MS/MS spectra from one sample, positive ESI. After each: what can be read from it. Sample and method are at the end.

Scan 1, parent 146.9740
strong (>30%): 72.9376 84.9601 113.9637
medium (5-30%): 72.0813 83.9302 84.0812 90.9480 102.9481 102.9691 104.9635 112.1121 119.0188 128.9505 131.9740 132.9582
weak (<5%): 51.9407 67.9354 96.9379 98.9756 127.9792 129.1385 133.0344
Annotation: Likely inorganic or metal-containing ion. It comes off at 311 s.

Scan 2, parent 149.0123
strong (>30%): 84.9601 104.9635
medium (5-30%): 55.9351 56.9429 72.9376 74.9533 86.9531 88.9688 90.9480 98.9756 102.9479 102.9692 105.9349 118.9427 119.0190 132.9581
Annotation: Likely inorganic or metal-containing ion. It comes off at 312 s.

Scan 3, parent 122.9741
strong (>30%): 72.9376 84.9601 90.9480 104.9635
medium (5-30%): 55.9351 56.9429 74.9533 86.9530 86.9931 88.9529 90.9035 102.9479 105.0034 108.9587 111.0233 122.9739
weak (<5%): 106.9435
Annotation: Likely inorganic or metal-containing ion. It comes off at 313 s.

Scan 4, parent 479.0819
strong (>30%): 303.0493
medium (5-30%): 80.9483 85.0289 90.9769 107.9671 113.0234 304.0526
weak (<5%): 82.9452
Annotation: Losses from the precursor: C6H8O6 to 303.0493. [M+H]+ of C21H18O13; probably Quercetin-3-O-glucuronide, O=C(O)C1OC(Oc2c(-c3ccc(O)c(O)c3)oc3cc(O)cc(O)c3c2=O)C(O)C(O)C1O or a near isomer. It comes off at 313 s.
Candidates for C21H18O13 [M+H]+, with the chance of each: Quercetin-3-O-glucuronide, O=C(O)C1OC(Oc2c(-c3ccc(O)c(O)c3)oc3cc(O)cc(O)c3c2=O)C(O)C(O)C1O: 42%; none of these: 58%

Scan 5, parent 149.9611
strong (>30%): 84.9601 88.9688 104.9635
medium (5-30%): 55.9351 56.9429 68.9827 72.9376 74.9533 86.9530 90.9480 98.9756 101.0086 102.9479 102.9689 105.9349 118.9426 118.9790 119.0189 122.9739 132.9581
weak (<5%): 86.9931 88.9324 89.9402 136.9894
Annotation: Likely inorganic or metal-containing ion. It comes off at 314 s.

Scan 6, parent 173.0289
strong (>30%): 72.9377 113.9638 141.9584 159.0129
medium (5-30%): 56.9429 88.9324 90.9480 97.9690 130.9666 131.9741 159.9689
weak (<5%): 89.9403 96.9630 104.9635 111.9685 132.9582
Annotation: Likely inorganic or metal-containing ion. It comes off at 315 s.

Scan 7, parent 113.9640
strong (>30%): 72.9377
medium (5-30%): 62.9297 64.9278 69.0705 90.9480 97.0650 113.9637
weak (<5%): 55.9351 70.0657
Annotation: Reads as iron adduct ion (FeC2H4NO+). It comes off at 317 s.

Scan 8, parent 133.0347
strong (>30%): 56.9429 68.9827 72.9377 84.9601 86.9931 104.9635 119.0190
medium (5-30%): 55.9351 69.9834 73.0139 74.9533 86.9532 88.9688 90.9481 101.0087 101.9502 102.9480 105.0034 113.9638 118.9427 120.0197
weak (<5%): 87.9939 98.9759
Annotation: Losses from the precursor: CH4O to 101.0087, C2H6O to 86.9931. No confident formula. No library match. It comes off at 317 s.

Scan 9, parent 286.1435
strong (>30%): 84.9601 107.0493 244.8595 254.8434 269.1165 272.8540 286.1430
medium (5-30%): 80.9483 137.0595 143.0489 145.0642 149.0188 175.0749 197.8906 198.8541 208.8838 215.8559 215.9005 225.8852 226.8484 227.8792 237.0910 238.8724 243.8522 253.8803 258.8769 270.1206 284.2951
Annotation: Losses from the precursor: NH3 to 269.1165. Fragments with one fitting formula: 143.0489 C10H7O+, 107.0493 C7H7O+. No confident formula. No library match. It comes off at 317 s.

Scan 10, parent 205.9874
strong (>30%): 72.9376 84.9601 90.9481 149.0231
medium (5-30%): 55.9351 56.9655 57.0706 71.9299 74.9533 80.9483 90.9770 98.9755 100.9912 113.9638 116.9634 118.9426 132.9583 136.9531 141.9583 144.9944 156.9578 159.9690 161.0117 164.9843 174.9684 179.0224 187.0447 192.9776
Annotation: No confident formula. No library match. It comes off at 317 s.

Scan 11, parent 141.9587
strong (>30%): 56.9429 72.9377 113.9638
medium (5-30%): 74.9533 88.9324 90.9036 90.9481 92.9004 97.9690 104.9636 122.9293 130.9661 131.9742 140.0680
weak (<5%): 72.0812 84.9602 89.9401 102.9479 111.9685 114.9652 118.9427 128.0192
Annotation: Likely inorganic or metal-containing ion. It comes off at 318 s.

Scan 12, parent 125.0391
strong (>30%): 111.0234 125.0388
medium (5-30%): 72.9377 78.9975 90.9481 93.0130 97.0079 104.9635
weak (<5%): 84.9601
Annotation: Losses from the precursor: C2H4 to 97.0079, CH4O to 93.0130, C2H6O to 78.9975. No confident formula. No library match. It comes off at 318 s.

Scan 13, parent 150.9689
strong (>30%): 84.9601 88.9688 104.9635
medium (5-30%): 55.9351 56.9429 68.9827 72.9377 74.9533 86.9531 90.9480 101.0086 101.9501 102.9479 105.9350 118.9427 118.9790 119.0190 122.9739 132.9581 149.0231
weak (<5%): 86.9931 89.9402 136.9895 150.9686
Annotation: Likely inorganic or metal-containing ion. It comes off at 318 s.

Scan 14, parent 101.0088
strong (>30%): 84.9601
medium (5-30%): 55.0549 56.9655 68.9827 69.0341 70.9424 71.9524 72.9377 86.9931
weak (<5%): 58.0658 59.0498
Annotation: Losses from the precursor: CH4O to 68.9827. No confident formula. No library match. It comes off at 318 s.

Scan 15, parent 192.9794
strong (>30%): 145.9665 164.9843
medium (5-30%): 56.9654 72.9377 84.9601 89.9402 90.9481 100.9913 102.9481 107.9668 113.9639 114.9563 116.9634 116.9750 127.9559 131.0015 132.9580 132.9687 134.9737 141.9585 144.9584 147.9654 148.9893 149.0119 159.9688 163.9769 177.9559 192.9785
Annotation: Likely inorganic or metal-containing ion. It comes off at 318 s.

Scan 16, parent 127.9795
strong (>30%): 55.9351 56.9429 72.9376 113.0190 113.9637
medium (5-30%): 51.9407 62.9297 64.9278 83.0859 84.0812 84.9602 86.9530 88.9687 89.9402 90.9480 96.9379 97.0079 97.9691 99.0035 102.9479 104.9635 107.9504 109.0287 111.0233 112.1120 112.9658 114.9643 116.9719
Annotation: Reads as iron adduct ion (FeC3H6NO+). It comes off at 319 s.

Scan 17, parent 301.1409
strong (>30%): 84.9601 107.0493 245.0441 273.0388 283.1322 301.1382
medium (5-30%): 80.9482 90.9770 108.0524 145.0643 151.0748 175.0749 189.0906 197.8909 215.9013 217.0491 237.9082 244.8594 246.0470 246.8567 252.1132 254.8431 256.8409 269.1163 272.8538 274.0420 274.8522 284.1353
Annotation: Composition C16H22NaO4+; not identified further. Another ion of the same compound would help confirm this. It comes off at 319 s.

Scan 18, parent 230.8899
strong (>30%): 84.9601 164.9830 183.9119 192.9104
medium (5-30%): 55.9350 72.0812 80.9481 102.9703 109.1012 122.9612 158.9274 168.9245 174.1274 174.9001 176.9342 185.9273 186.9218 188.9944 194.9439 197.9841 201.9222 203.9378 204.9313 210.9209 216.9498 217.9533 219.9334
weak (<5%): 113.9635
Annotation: Likely inorganic or metal-containing ion. It comes off at 320 s.

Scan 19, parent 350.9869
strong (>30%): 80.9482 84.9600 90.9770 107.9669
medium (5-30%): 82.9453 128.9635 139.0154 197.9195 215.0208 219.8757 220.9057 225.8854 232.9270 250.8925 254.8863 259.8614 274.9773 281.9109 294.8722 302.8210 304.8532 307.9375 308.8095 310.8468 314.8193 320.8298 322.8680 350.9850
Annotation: Likely inorganic or metal-containing ion. It comes off at 320 s.

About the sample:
Organism: Nelumbo nucifera
Acquired on: Q Exactive
Study design: Lotus leaf (Nelumbinis Folium) was analysed by LC-MS/MS for a GNPS molecular networking workshop.
Sample metadata: method: Q Exactive; material: leaf
Title: Workshop molecular network
